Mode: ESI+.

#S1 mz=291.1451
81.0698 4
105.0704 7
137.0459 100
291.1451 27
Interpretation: Ion C14H19N4O3+, likely [M+H]+ of C14H18N4O3; structure open. tR 324 s.
Peaks:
81.0698 C6H9+
105.0704 C8H9+ (loss of C6H10N4O3)
137.0459 C5H5N4O+ (loss of C9H14O2)
291.1451 C14H19N4O3+ (precursor)

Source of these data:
Source: Dichothrix
MS platform: impact II
Preparation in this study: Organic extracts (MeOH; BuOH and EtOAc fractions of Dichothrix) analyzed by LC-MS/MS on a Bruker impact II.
Sample: extract: butanol
Data set: Sea Urchin Feeding studies
Repository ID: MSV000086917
